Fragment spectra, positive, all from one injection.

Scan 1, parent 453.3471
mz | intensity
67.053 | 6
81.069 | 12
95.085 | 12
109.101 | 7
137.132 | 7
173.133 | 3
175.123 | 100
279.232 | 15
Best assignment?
Tentative composition C29H45N2O2+. Retention time: 10.2 min.
Peak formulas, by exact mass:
  279.232 C18H31O2+
  175.123 C11H15N2+
  137.132 C10H17+
  109.101 C8H13+
  95.085 C7H11+
  81.069 C6H9+
  67.053 C5H7+

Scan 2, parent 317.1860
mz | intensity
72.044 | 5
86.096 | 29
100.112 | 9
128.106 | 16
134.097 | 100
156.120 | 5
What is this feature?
Tentative composition C18H25N2O3+. Likely class: Carboxylic acids and derivatives. Retention time: 10.3 min.
Peak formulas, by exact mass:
  134.097 C9H12N+
  128.106 C7H14NO+
  100.112 C6H14N+
  86.096 C5H12N+
  72.044 C3H6NO+
Chance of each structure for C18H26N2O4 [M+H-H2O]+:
  Simplicilliumtide H, CCC(C)C(NC(C)=O)C(=O)N(C)C(Cc1ccccc1)C(=O)O: 0.34
  CC(=O)NC(CC(C)C)C(=O)N(C)C(Cc1ccccc1)C(=O)O (in silico): 0.06
  none of these: 0.60

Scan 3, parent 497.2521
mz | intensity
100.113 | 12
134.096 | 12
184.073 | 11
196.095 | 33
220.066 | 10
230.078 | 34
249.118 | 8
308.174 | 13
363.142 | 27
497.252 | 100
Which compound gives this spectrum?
Small ions: 134.096 C9H12N+, 100.113 C6H14N+. No formula scored well. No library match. Retention time: 10.3 min.

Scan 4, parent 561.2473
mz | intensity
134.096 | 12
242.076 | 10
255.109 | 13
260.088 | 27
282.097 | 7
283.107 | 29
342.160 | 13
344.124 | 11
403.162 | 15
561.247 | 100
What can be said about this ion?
Tentative composition C32H34N4NaO4+. Retention time: 10.4 min.
Peak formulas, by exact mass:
  561.247 precursor
  344.124 C20H19NNaO3+
  342.160 C22H20N3O+
  282.097 C14H15N2NaO3+•
  260.088 C12H15NNaO4+
  242.076 C10H11N4NaO2+•
  134.096 C9H12N+

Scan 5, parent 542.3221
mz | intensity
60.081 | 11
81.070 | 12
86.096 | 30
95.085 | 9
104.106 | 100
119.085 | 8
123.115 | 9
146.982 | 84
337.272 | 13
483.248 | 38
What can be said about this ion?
C26H50NNaO7P+; most likely C26H50NO7P as [M+Na]+. No structure assigned. Likely class: Glycerophospholipids. Retention time: 10.4 min.
Peak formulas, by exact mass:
  483.248 C23H41NaO7P+
  146.982 C2H5NaO4P+
  119.085 C9H11+
  104.106 C5H14NO+
  95.085 C7H11+
  86.096 C5H12N+
  81.070 C6H9+
  60.081 C3H10N+

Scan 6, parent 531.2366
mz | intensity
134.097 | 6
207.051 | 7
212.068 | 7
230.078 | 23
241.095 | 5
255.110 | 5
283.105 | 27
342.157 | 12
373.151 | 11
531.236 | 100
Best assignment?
[M+Na]+ of C31H32N4O3; probably Miyakamide A1, CC(=O)NC(Cc1ccccc1)C(=O)N(C)C(Cc1ccccc1)C(=O)NC=Cc1c[nH]c2ccccc12 or a near isomer. Retention time: 10.5 min.
Peak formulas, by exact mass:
  531.236 precursor
  373.151 C21H22N2NaO3+
  283.105 C14H16N2NaO3+
  255.110 C13H16N2NaO2+
  241.095 C12H14N2NaO2+
  230.078 C11H13NNaO3+
  212.068 C11H11NNaO2+
  207.051 C8H7N4O3+
  134.097 C9H12N+
Chance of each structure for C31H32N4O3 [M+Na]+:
  Miyakamide A1, CC(=O)NC(Cc1ccccc1)C(=O)N(C)C(Cc1ccccc1)C(=O)NC=Cc1c[nH]c2ccccc12: 0.74
  none of these: 0.26

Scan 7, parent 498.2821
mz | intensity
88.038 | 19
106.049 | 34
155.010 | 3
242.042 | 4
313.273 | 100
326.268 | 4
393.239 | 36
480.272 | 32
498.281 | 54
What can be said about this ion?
Tentatively the lipid LPS 16:0 (C22H44NO9P, [M+H]+). Retention time: 10.6 min.
Peak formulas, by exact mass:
  498.281 precursor
  480.272 C22H43NO8P+
  393.239 C19H38O6P+
  313.273 C19H37O3+
  242.042 C6H13NO7P+
  106.049 C3H8NO3+
  88.038 C3H6NO2+

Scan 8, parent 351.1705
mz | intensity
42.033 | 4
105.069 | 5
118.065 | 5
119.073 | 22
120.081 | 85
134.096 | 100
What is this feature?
Candidate ion formulas, none certain: C21H23N2O3+ (score 0.65, explains 87%). Top candidate: [M+H]+ of C21H22N2O3. Assuming C21H23N2O3+: fragments: 134.096 C9H12N+, 120.081 C8H10N+, 118.065 C8H8N+, 105.069 C8H9+. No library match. Retention time: 10.6 min.

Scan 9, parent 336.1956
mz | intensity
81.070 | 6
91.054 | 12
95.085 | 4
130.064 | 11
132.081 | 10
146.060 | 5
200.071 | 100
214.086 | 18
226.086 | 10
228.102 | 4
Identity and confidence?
[M+H]+ of C22H25NO2; a weak lead is CC=CC1Oc2c(-c3ccccc3)c[nH]c(=O)c2C2C(C)CCCC12 or something close to it. Retention time: 10.7 min.
Peak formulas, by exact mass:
  228.102 C14H14NO2+
  226.086 C14H12NO2+
  214.086 C13H12NO2+
  200.071 C12H10NO2+
  146.060 C9H8NO+
  132.081 C9H10N+
  130.064 C9H8N+
  95.085 C7H11+
  91.054 C7H7+
  81.070 C6H9+
Chance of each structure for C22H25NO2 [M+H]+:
  CC=CC1Oc2c(-c3ccccc3)c[nH]c(=O)c2C2C(C)CCCC12: 0.24
  CC1CCCC2C=CC(C)C3(C(=O)NC=C(c4ccccc4)C3=O)C12: 0.13
  CC=CC1Oc2c(-c3ccccc3)c[nH]c(=O)c2C2CC(C)CCC12: 0.03
  C=C1CC(C)CC2(C)C(C)Oc3c(-c4ccccc4)c[nH]c(=O)c3C12 (in silico): 0.03
  none of these: 0.57

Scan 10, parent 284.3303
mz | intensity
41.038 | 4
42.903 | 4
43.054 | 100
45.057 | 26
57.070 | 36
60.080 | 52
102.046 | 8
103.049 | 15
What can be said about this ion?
[M]+ of C19H42N; a weak lead is cetrimonium, CCCCCCCCCCCCCCCC[N+](C)(C)C or something close to it. Likely class: Organonitrogen compounds. Retention time: 10.8 min.
Peak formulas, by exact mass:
  60.080 C3H10N+
  57.070 C4H9+
  43.054 C3H7+
  41.038 C3H5+
Chance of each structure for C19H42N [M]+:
  cetrimonium, CCCCCCCCCCCCCCCC[N+](C)(C)C: 0.57
  none of these: 0.43

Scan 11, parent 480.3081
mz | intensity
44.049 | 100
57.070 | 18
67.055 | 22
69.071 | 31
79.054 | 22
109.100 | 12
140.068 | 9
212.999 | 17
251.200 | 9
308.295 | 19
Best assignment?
Probably LPE 18:1, C23H46NO7P, as [M+H]+. Retention time: 10.9 min.
Peak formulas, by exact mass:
  308.295 C20H38NO+
  251.200 C16H27O2+
  109.100 C8H13+
  79.054 C6H7+
  57.070 C4H9+
  44.049 C2H6N+

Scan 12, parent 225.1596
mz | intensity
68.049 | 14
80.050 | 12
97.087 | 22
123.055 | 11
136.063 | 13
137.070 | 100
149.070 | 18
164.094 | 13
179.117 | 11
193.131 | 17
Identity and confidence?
C12H21N2O2+; most likely C12H20N2O2 as [M+H]+. No structure assigned. Retention time: 11.3 min.
Peak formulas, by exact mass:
  179.117 C10H15N2O+
  164.094 C9H12N2O+•
  137.070 C7H9N2O+
  136.063 C7H8N2O+•
  123.055 C6H7N2O+
  80.050 C5H6N+
  68.049 C4H6N+
Chance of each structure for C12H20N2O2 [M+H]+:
  Aspergillic acid, CCC(C)c1cnc(CC(C)C)c(=O)n1O: 0.50
  3,6-di(butan-2-yl)-1-hydroxypyrazin-2-one, CCC(C)c1ncc(C(C)CC)n(O)c1=O: 0.09
  none of these: 0.41

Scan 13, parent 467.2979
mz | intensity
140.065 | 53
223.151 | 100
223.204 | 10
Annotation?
Tentative composition C24H44NaO7+. Another ion of the same compound would help confirm this. Much of the strong signal is not assigned to this ion. Retention time: 11.3 min.

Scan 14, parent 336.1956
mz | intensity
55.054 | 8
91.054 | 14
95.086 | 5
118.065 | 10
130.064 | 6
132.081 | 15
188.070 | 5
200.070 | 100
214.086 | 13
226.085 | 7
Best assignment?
[M+H]+ of C22H25NO2; a weak lead is CC=CC1Oc2c(-c3ccccc3)c[nH]c(=O)c2C2C(C)CCCC12 or something close to it. Retention time: 11.6 min.
Peak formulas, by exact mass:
  226.085 C14H12NO2+
  214.086 C13H12NO2+
  200.070 C12H10NO2+
  188.070 C11H10NO2+
  132.081 C9H10N+
  130.064 C9H8N+
  118.065 C8H8N+
  95.086 C7H11+
  91.054 C7H7+
  55.054 C4H7+
Chance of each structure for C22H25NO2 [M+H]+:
  CC=CC1Oc2c(-c3ccccc3)c[nH]c(=O)c2C2C(C)CCCC12: 0.34
  CC1CCCC2C=CC(C)C3(C(=O)NC=C(c4ccccc4)C3=O)C12: 0.13
  CC=CC1Oc2c(-c3ccccc3)c[nH]c(=O)c2C2CC(C)CCC12: 0.03
  C=C1CC(C)CC2(C)C(C)Oc3c(-c4ccccc4)c[nH]c(=O)c3C12 (in silico): 0.03
  none of these: 0.47

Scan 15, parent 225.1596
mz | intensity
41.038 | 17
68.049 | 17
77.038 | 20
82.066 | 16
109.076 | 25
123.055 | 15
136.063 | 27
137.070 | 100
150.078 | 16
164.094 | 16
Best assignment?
C12H21N2O2+; most likely C12H20N2O2 as [M+H]+. No structure assigned. Retention time: 11.7 min.
Peak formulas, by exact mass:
  164.094 C9H12N2O+•
  150.078 C8H10N2O+•
  137.070 C7H9N2O+
  136.063 C7H8N2O+•
  123.055 C6H7N2O+
  109.076 C6H9N2+
  82.066 C5H8N+
  77.038 C6H5+
  68.049 C4H6N+
  41.038 C3H5+
Chance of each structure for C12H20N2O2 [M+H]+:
  Aspergillic acid, CCC(C)c1cnc(CC(C)C)c(=O)n1O: 0.50
  3,6-di(butan-2-yl)-1-hydroxypyrazin-2-one, CCC(C)c1ncc(C(C)CC)n(O)c1=O: 0.09
  none of these: 0.41

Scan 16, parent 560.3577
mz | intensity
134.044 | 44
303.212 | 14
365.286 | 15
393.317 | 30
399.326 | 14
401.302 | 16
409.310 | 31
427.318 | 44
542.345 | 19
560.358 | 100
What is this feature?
Tentative composition C32H50NO7+. Retention time: 12.0 min.
Peak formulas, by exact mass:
  560.358 precursor
  542.345 C32H48NO6+
  427.318 C28H43O3+
  409.310 C28H41O2+
  401.302 C26H41O3+
  399.326 C27H43O2+
  393.317 C28H41O+
  303.212 C23H27+
  134.044 C4H8NO4+

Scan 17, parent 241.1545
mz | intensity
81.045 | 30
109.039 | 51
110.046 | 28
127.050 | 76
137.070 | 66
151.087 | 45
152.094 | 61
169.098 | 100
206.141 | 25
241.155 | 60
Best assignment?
C12H21N2O3+; most likely C12H20N2O3 as [M+H]+. No structure assigned. Retention time: 12.2 min.
Peak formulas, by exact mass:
  241.155 precursor
  206.141 C12H18N2O+•
  152.094 C8H12N2O+•
  151.087 C8H11N2O+
  137.070 C7H9N2O+
  127.050 C5H7N2O2+
  110.046 C5H6N2O+•
  109.039 C5H5N2O+
  81.045 C4H5N2+
Chance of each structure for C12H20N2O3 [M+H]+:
  Neohydroxyaspergillic Acid, CC(C)Cc1ncc(C(O)C(C)C)n(O)c1=O: 0.19
  CCC(C)(O)c1cnc(CC(C)C)c(=O)n1O: 0.16
  none of these: 0.65

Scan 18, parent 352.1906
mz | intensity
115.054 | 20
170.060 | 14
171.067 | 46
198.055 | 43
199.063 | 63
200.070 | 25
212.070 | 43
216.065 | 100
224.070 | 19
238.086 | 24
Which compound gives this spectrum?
Tentative composition C22H26NO3+. Retention time: 12.3 min.
Peak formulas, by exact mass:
  238.086 C15H12NO2+
  224.070 C14H10NO2+
  216.065 C12H10NO3+
  212.070 C13H10NO2+
  200.070 C12H10NO2+
  199.063 C12H9NO2+•
  198.055 C12H8NO2+
  171.067 C11H9NO+•
  170.060 C11H8NO+
  115.054 C9H7+

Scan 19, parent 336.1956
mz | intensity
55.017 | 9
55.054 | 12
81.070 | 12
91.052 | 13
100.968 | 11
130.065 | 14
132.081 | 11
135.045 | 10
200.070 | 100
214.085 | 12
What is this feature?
[M+H]+ of C22H25NO2; a weak lead is CC=CC1Oc2c(-c3ccccc3)c[nH]c(=O)c2C2C(C)CCCC12 or something close to it. Retention time: 12.5 min.
Peak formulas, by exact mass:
  214.085 C13H12NO2+
  200.070 C12H10NO2+
  132.081 C9H10N+
  130.065 C9H8N+
  81.070 C6H9+
  55.054 C4H7+
  55.017 C3H3O+
Chance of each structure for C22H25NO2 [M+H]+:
  CC=CC1Oc2c(-c3ccccc3)c[nH]c(=O)c2C2C(C)CCCC12: 0.34
  CC1CCCC2C=CC(C)C3(C(=O)NC=C(c4ccccc4)C3=O)C12: 0.13
  CC=CC1Oc2c(-c3ccccc3)c[nH]c(=O)c2C2CC(C)CCC12: 0.03
  C=C1CC(C)CC2(C)C(C)Oc3c(-c4ccccc4)c[nH]c(=O)c3C12 (in silico): 0.03
  none of these: 0.47

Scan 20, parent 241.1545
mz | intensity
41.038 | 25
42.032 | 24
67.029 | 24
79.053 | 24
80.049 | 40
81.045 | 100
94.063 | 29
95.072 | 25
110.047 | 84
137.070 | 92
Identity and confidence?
C12H21N2O3+; most likely C12H20N2O3 as [M+H]+. No structure assigned. Retention time: 12.9 min.
Peak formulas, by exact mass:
  137.070 C7H9N2O+
  110.047 C5H6N2O+•
  81.045 C4H5N2+
  80.049 C5H6N+
  79.053 C6H7+
  67.029 C3H3N2+
  41.038 C3H5+
Chance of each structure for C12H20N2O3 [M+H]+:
  CCC(C)(O)c1cnc(CC(C)C)c(=O)n1O: 0.23
  Neohydroxyaspergillic Acid, CC(C)Cc1ncc(C(O)C(C)C)n(O)c1=O: 0.19
  none of these: 0.58

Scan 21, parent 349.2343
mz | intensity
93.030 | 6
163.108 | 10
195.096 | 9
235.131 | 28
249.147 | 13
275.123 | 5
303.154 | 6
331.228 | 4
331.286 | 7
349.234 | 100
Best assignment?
Tentative composition C19H34NaO4+. Another ion of the same compound would help confirm this. Retention time: 12.9 min.
Peak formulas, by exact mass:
  349.234 precursor
  249.147 C13H22NaO3+
  235.131 C12H20NaO3+
  163.108 C9H16NaO+
  93.030 C4H6NaO+

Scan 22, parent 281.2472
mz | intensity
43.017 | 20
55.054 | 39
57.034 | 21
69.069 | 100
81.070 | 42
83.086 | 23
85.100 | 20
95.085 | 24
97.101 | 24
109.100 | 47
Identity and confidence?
Probably FA 18:2, C18H32O2, as [M+H]+. Retention time: 12.9 min.
Peak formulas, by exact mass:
  109.100 C8H13+
  97.101 C7H13+
  95.085 C7H11+
  85.100 C6H13+
  83.086 C6H11+
  81.070 C6H9+
  69.069 C5H9+
  57.034 C3H5O+
  55.054 C4H7+
  43.017 C2H3O+

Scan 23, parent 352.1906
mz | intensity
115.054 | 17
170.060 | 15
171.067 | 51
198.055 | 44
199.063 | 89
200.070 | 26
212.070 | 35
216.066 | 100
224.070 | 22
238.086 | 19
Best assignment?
Tentative composition C22H26NO3+. Retention time: 13.3 min.
Peak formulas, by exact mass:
  238.086 C15H12NO2+
  224.070 C14H10NO2+
  216.066 C12H10NO3+
  212.070 C13H10NO2+
  200.070 C12H10NO2+
  199.063 C12H9NO2+•
  198.055 C12H8NO2+
  171.067 C11H9NO+•
  170.060 C11H8NO+
  115.054 C9H7+

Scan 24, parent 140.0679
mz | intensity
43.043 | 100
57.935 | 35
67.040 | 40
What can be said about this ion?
Tentative composition C5H11NNaO2+. This scan alone may not settle the call. Much of the strong signal is not assigned to this ion. Retention time: 13.4 min.

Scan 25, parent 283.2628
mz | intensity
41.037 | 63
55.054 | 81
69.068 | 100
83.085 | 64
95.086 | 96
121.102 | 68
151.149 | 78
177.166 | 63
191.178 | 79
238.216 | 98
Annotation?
Ion formula C18H35O2+; adduct and structure open. Retention time: 13.4 min.

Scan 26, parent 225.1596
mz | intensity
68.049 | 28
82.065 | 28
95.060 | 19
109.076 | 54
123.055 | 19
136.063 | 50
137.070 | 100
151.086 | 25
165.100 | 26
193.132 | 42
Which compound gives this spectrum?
C12H21N2O2+; most likely C12H20N2O2 as [M+H]+. No structure assigned. Retention time: 13.6 min.
Peak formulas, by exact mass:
  193.132 C11H17N2O+
  151.086 C8H11N2O+
  137.070 C7H9N2O+
  136.063 C7H8N2O+•
  123.055 C6H7N2O+
  109.076 C6H9N2+
  95.060 C5H7N2+
  82.065 C5H8N+
  68.049 C4H6N+
Chance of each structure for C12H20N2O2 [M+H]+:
  Aspergillic acid, CCC(C)c1cnc(CC(C)C)c(=O)n1O: 0.50
  3,6-di(butan-2-yl)-1-hydroxypyrazin-2-one, CCC(C)c1ncc(C(C)CC)n(O)c1=O: 0.09
  none of these: 0.41

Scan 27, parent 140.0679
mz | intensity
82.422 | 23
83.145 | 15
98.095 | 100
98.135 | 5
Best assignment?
Tentative composition C5H11NNaO2+. This scan alone may not settle the call. Much of the strong signal is not assigned to this ion. Retention time: 13.6 min.

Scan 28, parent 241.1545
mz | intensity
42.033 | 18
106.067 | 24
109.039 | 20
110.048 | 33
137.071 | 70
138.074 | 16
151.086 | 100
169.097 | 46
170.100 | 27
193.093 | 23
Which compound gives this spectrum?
C12H21N2O3+; most likely C12H20N2O3 as [M+H]+. No structure assigned. Retention time: 13.7 min.
Peak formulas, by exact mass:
  169.097 C8H13N2O2+
  151.086 C8H11N2O+
  137.071 C7H9N2O+
  110.048 C5H6N2O+•
  109.039 C5H5N2O+
  42.033 C2H4N+
Chance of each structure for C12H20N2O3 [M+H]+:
  Neohydroxyaspergillic Acid, CC(C)Cc1ncc(C(O)C(C)C)n(O)c1=O: 0.18
  CC(C)Cc1ncc(C(O)C(C)C)[n+]([O-])c1O: 0.13
  none of these: 0.69

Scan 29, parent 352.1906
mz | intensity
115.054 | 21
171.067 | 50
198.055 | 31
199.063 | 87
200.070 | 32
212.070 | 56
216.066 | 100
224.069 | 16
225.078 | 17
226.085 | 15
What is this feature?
Tentative composition C22H26NO3+. Retention time: 13.8 min.
Peak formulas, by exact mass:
  226.085 C14H12NO2+
  225.078 C14H11NO2+•
  224.069 C14H10NO2+
  216.066 C12H10NO3+
  212.070 C13H10NO2+
  200.070 C12H10NO2+
  199.063 C12H9NO2+•
  198.055 C12H8NO2+
  171.067 C11H9NO+•
  115.054 C9H7+

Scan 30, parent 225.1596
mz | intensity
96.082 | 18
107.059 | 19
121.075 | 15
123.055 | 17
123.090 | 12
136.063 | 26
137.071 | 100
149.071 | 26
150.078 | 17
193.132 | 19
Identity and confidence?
C12H21N2O2+; most likely C12H20N2O2 as [M+H]+. No structure assigned. Retention time: 13.9 min.
Peak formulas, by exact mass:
  193.132 C11H17N2O+
  150.078 C8H10N2O+•
  137.071 C7H9N2O+
  136.063 C7H8N2O+•
  123.055 C6H7N2O+
  121.075 C7H9N2+
  107.059 C6H7N2+
Chance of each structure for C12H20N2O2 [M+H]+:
  Aspergillic acid, CCC(C)c1cnc(CC(C)C)c(=O)n1O: 0.50
  3,6-di(butan-2-yl)-1-hydroxypyrazin-2-one, CCC(C)c1ncc(C(C)CC)n(O)c1=O: 0.09
  none of these: 0.41

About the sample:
Species: Aspergillus section Flavi
Mass spectrometer: Agilent Quadrupole Time-of-Flight LC/MS
Medium: Czapek yeast agar (CYA)
Extract: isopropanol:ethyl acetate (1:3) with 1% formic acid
Material: agar culture plugs
Time: 7 days
Dataset: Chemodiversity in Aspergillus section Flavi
